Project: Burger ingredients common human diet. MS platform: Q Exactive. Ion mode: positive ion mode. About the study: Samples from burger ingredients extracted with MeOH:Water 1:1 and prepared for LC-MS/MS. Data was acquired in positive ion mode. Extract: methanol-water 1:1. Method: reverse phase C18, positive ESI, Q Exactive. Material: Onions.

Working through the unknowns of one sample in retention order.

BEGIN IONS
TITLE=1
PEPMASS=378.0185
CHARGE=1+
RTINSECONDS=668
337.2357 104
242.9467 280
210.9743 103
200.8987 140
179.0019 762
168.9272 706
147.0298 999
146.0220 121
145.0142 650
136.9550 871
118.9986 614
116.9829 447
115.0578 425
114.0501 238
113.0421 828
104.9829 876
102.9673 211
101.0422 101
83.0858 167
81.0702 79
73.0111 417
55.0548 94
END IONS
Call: Ranked ion formulas (unconfirmed): C13H13N3NaO5S2+, score 0.12. By mass alone: 83.0858 C6H11+, 81.0702 C6H9+, 55.0548 C4H7+.

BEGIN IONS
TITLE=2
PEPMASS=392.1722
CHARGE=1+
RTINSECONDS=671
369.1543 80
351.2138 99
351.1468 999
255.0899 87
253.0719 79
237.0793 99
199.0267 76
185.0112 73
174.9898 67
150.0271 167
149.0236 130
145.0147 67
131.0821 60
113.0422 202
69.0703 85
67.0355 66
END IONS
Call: By mass alone: 131.0821 C5H11N2O2+, 69.0703 C5H9+.

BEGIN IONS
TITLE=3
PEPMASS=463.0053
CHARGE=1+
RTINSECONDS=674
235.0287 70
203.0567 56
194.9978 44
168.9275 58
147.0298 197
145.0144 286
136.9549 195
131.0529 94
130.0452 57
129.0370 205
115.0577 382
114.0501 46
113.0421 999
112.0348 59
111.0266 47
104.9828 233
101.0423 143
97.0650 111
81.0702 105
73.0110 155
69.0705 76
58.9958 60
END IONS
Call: By mass alone: 97.0650 C6H9O+, 81.0702 C6H9+, 69.0705 C5H9+.

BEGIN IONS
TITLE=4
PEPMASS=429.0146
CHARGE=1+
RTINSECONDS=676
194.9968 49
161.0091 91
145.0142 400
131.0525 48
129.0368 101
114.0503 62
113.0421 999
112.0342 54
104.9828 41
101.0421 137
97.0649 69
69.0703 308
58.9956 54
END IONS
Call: By mass alone: 97.0649 C6H9O+, 69.0703 C5H9+.

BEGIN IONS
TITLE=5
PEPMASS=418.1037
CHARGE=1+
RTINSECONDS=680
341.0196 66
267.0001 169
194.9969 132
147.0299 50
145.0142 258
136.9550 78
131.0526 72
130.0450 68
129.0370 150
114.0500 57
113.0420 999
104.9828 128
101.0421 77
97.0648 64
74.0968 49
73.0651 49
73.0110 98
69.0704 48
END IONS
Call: Ranked ion formulas (unconfirmed): C17H21N3NaO6S+, score 0.09. By mass alone: 97.0648 C6H9O+.

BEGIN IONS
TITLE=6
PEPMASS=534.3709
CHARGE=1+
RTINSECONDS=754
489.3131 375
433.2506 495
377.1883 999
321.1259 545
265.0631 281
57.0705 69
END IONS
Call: Losses from the precursor: C2H7N to 489.3131. By mass alone: 57.0705 C4H9+.

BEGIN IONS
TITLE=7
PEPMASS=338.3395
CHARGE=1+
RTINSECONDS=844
338.3424 999 C22H44NO+ (precursor)
321.3161 304 C22H41O+ (loss of NH3)
303.3047 311 C22H39+ (loss of H2O + NH3)
292.8745 249
274.8640 324
234.8692 163
149.1328 228 C11H17+ (loss of C11H27NO)
135.1170 224 C10H15+
121.1012 175 C9H13+
114.0916 186 C6H12NO+
111.1170 236 C8H15+
109.1012 260 C8H13+
100.0757 158 C5H10NO+
97.1013 633 C7H13+
95.0857 383 C7H11+
93.0701 156 C7H9+
83.0857 514 C6H11+
81.0701 358 C6H9+
71.0859 255 C5H11+
69.0703 560 C5H9+
57.0705 470 C4H9+
55.0548 271 C4H7+
END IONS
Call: C22H44NO+; most likely C22H43NO as [M+H]+. No structure assigned. Likely class: Fatty Acyls.
